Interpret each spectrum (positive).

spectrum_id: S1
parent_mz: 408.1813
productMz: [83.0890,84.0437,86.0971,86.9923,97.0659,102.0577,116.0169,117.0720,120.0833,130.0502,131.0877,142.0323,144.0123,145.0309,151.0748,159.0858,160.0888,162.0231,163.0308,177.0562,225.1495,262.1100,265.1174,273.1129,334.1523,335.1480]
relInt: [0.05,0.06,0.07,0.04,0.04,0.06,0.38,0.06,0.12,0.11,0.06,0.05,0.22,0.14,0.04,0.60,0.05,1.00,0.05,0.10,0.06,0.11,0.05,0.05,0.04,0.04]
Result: Fragment formulas: 162.0231 C5H8NO3S+, 159.0858 C8H15OS+, 144.0123 C5H6NO2S+, 116.0169 C4H6NOS+. Tentatively CCCCCC(O)SCC(NC(=O)CCC(N)C(=O)O)C(=O)NCC(=O)O or a related isomer (C16H29N3O7S, [M+H]+). Class: Carboxylic acids and derivatives. Elutes at 182 s.
Structure candidates for C16H29N3O7S [M+H]+, most likely first: CCCC(CCO)SCC(NC(=O)CCC(N)C(=O)O)C(=O)NCC(=O)O (0.18); CCCCCC(O)SCC(NC(=O)CCC(N)C(=O)O)C(=O)NCC(=O)O (0.04); something else (0.78)

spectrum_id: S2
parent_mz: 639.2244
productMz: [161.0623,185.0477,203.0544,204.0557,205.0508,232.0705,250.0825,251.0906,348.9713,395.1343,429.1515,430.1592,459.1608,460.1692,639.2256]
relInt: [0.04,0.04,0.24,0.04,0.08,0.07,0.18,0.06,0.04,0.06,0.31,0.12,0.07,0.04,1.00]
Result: Precursor loses C6H12O6 to 459.1608. Main product ions: 203.0544 C6H12NaO6+, 185.0477 C8H9O5+, 161.0623 C10H9O2+. Ion C28H40NaO15+, likely [M+Na]+ of C28H40O15; structure open. Elutes at 176 s.

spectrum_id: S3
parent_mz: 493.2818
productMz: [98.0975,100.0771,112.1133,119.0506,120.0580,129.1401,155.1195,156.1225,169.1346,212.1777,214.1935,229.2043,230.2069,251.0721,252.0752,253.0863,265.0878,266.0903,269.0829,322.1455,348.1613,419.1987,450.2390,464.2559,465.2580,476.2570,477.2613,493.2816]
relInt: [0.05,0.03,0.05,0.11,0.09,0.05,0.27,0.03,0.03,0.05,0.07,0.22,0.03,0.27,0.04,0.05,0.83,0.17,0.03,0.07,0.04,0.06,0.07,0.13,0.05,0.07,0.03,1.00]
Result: Tentatively O=C1C2c3cc(ccc3OC2c2ccc(O)cc2)C2CC(O)=NCCCN1CCCCNCCCN2 or a related isomer (C28H36N4O4, [M+H]+). Elutes at 213 s.
Structure candidates for C28H36N4O4 [M+H]+, most likely first: O=C1C2c3cc(ccc3OC2c2ccc(O)cc2)C2CC(O)=NCCCN1CCCCNCCCN2 (0.35); O=C1CC2NCCCNCCCCN(CCCN1)C(=O)C=Cc1ccc(O)c(c1)Oc1ccc2cc1 (0.12); O=C1CC2NCCCNCCCCN(CCCN1)C(=O)C1c3c(cccc32)OC1c1ccc(O)cc1 (0.11); O=C1CC2NCCCCNCCCN(CCCN1)C(=O)C1c3cc2ccc3OC1c1ccc(O)cc1 (0.06); something else (0.36)

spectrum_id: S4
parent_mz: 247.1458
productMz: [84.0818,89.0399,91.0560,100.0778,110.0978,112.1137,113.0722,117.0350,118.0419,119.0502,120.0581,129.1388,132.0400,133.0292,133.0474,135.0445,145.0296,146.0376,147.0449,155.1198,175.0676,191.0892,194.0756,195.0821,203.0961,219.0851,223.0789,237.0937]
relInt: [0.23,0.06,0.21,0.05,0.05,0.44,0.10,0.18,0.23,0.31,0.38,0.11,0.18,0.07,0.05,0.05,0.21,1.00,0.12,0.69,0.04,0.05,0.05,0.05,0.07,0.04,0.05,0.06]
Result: Formula candidates: C14H19N2O2+ 0.57. Assuming C14H19N2O2+: peaks explained: 155.1198 C8H15N2O+, 119.0502 C8H7O+, 112.1137 C7H14N+. Elutes at 211 s.

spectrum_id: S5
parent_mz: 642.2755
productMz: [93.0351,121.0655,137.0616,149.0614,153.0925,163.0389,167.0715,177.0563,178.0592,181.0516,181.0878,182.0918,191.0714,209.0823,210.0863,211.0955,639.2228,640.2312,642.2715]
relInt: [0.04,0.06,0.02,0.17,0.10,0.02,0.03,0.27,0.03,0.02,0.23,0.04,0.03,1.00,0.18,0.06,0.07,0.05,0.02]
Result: Main product ions: 181.0878 C10H13O3+, 177.0563 C10H9O3+. Ion C30H44NO14+, likely [M+NH4]+ of C30H40O14; structure open. Elutes at 202 s.

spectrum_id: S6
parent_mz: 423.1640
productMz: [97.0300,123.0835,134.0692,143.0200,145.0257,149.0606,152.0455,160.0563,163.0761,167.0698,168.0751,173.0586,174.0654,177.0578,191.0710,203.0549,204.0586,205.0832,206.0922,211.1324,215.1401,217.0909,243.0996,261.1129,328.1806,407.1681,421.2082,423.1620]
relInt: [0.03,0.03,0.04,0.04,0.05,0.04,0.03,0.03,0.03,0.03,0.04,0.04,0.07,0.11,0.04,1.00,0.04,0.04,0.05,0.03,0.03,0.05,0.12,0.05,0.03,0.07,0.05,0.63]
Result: Precursor loses C6H12O6 to 243.0996. Ion C19H28NaO9+, likely [M+Na]+ of C19H28O9; structure open. A better scan would help confirm this. Elutes at 220 s.

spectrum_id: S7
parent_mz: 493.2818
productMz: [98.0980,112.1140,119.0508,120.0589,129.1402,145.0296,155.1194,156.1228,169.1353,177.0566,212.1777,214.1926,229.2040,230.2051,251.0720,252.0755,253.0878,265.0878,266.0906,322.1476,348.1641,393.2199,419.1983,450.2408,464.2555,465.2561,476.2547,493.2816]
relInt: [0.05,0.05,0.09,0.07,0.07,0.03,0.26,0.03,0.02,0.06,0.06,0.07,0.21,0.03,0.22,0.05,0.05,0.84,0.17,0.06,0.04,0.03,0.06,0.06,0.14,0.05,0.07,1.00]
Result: Peaks explained: 464.2555 C27H34N3O4+, 265.0878 C17H13O3+, 251.0720 C16H11O3+, 229.2040 C11H25N4O+, 155.1194 C8H15N2O+, 119.0508 C8H7O+. Tentatively O=C1C2c3cc(ccc3OC2c2ccc(O)cc2)C2CC(O)=NCCCN1CCCCNCCCN2 or a related isomer (C28H36N4O4, [M+H]+). Elutes at 210 s.
Structure candidates for C28H36N4O4 [M+H]+, most likely first: O=C1C2c3cc(ccc3OC2c2ccc(O)cc2)C2CC(O)=NCCCN1CCCCNCCCN2 (0.35); O=C1CC2NCCCNCCCCN(CCCN1)C(=O)C=Cc1ccc(O)c(c1)Oc1ccc2cc1 (0.12); O=C1CC2NCCCNCCCCN(CCCN1)C(=O)C1c3c(cccc32)OC1c1ccc(O)cc1 (0.11); O=C1CC2NCCCCNCCCN(CCCN1)C(=O)C1c3cc2ccc3OC1c1ccc(O)cc1 (0.06); something else (0.36)

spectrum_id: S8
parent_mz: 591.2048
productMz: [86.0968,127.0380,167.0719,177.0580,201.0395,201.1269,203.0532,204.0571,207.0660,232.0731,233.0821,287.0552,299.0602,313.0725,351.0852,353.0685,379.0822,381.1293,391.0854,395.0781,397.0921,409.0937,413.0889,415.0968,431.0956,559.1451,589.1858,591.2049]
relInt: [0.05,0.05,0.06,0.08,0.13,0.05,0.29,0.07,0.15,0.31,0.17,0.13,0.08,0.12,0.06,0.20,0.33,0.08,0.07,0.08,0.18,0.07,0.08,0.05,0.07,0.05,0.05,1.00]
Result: Low-mass fragments fit 86.0968 C5H12N+. Elutes at 225 s.

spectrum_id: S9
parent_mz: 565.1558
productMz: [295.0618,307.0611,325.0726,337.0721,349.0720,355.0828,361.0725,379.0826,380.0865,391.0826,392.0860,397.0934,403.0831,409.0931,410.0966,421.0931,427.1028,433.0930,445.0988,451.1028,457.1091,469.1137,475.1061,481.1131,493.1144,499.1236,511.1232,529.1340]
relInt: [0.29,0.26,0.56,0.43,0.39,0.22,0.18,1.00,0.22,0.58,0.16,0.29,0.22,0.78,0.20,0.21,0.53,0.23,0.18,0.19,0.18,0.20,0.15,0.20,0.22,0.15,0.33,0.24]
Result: Precursor loses 2 H2O to 529.1340, 3 H2O to 511.1232. Fragment formulas: 427.1028 C22H19O9+, 325.0726 C18H13O6+. Composition C26H29O14+; not identified further. Class: Flavonoids. Elutes at 213 s.

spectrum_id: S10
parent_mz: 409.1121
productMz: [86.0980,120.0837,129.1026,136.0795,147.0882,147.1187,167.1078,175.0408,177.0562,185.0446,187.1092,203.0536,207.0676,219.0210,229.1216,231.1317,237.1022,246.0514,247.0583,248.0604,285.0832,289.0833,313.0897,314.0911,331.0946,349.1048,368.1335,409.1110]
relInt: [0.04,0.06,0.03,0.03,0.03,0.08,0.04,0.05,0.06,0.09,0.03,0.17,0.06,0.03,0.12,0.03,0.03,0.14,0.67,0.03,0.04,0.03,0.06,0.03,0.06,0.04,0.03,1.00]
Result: Precursor loses C6H10O5 to 247.0583. Tentatively Sinapoylhexoside, COc1cc(C=CC(=O)OC2OC(CO)C(O)C(O)C2O)cc(OC)c1O or a related isomer (C17H22O10, [M+Na]+). A better scan would help confirm this. Elutes at 196 s.
Structure candidates for C17H22O10 [M+Na]+, most likely first: Sinapoylhexoside, COc1cc(C=CC(=O)OC2OC(CO)C(O)C(O)C2O)cc(OC)c1O (0.10); Sinapic acid O-glucoside, COc1cc(C=CC(=O)O)cc(OC)c1OC1OC(CO)C(O)C(O)C1O (0.06); something else (0.84)

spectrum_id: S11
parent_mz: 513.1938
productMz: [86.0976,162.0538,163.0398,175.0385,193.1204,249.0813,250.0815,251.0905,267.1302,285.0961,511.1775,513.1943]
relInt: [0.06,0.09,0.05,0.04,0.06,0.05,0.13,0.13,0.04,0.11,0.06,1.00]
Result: Tentative composition C23H33N2O9S+. Another ion of the same compound would help confirm this. Elutes at 179 s.

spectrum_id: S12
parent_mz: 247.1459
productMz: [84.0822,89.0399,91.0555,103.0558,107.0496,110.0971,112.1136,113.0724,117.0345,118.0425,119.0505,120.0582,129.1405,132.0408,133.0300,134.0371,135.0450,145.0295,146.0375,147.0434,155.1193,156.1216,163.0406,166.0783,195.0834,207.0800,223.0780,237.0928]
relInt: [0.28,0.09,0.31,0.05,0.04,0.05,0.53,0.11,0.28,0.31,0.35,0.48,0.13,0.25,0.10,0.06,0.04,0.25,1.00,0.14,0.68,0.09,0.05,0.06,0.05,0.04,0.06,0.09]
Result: Tentative composition C12H20N2NaO2+. Another ion of the same compound would help confirm this. Elutes at 213 s.

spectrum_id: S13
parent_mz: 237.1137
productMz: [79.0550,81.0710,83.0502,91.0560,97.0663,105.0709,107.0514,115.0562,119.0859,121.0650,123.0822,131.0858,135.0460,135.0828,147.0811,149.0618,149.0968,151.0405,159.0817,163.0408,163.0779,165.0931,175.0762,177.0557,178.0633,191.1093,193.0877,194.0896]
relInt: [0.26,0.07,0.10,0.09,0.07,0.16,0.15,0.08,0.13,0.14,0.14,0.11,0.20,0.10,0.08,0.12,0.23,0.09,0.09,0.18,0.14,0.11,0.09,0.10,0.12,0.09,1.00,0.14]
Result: Precursor loses C5H8O4 to 105.0709. Peaks explained: 193.0877 C11H13O3+, 79.0550 C6H7+. Ion C13H17O4+, likely [M+H]+ of C13H16O4; structure open. Elutes at 183 s.

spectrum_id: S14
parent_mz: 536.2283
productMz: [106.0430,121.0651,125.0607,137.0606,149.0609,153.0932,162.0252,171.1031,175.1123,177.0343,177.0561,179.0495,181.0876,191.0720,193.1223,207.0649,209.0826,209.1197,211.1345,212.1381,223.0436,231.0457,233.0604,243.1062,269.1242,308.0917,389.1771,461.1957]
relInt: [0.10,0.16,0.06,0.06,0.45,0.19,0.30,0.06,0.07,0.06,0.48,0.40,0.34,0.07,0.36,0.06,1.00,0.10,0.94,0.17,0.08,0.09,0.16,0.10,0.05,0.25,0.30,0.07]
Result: Tentative composition C22H38N3O10S+. Another ion of the same compound would help confirm this. Elutes at 222 s.

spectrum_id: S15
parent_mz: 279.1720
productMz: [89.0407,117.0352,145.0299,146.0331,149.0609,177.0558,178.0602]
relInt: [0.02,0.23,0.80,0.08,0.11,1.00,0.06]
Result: Fragment formulas: 177.0558 C10H9O3+, 149.0609 C9H9O2+, 145.0299 C9H5O2+, 117.0352 C8H5O+. [M+H]+ of C15H22N2O3, probably Feruloylcadaverine, COc1cc(C=CC(=O)NCCCCCN)ccc1O. Class: Cinnamic acids and derivatives. Elutes at 186 s.
Structure candidates for C15H22N2O3 [M+H]+, most likely first: Feruloylcadaverine, COc1cc(C=CC(=O)NCCCCCN)ccc1O (0.72); something else (0.28)

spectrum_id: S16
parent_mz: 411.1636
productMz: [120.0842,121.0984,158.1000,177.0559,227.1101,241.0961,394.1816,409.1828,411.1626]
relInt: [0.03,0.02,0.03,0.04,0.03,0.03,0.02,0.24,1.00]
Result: Tentative composition C18H28NaO9+. A better scan would help confirm this. Elutes at 192 s.

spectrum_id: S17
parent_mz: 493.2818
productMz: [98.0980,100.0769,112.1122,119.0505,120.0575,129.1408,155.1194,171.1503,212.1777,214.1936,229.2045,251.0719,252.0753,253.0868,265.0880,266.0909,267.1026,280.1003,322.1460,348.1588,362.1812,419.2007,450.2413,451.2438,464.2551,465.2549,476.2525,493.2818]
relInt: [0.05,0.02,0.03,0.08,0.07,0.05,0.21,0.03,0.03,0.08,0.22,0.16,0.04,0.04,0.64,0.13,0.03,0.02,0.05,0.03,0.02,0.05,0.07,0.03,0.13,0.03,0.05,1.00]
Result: Assigned ions: 464.2551 C27H34N3O4+, 265.0880 C17H13O3+, 251.0719 C16H11O3+, 229.2045 C11H25N4O+, 155.1194 C8H15N2O+, 119.0505 C8H7O+. Tentatively O=C1C2c3cc(ccc3OC2c2ccc(O)cc2)C2CC(O)=NCCCN1CCCCNCCCN2 or a related isomer (C28H36N4O4, [M+H]+). Elutes at 208 s.
Structure candidates for C28H36N4O4 [M+H]+, most likely first: O=C1C2c3cc(ccc3OC2c2ccc(O)cc2)C2CC(O)=NCCCN1CCCCNCCCN2 (0.35); O=C1CC2NCCCNCCCCN(CCCN1)C(=O)C=Cc1ccc(O)c(c1)Oc1ccc2cc1 (0.12); O=C1CC2NCCCNCCCCN(CCCN1)C(=O)C1c3c(cccc32)OC1c1ccc(O)cc1 (0.11); O=C1CC2NCCCCNCCCN(CCCN1)C(=O)C1c3cc2ccc3OC1c1ccc(O)cc1 (0.06); something else (0.36)

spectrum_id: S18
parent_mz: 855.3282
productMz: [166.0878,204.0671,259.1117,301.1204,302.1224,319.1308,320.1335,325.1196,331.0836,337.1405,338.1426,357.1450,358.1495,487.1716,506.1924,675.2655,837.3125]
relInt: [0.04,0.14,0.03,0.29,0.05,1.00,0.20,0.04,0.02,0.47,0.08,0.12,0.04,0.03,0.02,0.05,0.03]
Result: Ion C41H51N4O16+, likely [M+H]+ of C41H50N4O16; structure open. Elutes at 228 s.

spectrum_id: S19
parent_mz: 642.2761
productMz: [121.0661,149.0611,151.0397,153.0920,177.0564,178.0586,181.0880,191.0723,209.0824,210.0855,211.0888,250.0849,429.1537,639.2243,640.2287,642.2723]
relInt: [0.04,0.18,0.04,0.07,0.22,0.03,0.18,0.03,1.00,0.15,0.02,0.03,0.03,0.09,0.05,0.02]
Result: Peaks explained: 181.0880 C10H13O3+, 177.0564 C10H9O3+, 153.0920 C9H13O2+, 149.0611 C9H9O2+, 121.0661 C8H9O+. Ion C30H44NO14+, likely [M+NH4]+ of C30H40O14; structure open. Elutes at 200 s.

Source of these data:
Source given for the study: food metagenome
Mass spectrometer: maXis
Material: food and beverage
Method: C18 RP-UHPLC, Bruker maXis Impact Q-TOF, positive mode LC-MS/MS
Extract: ethanol
Title: Global Foodomics dataset 3500
Tags: food
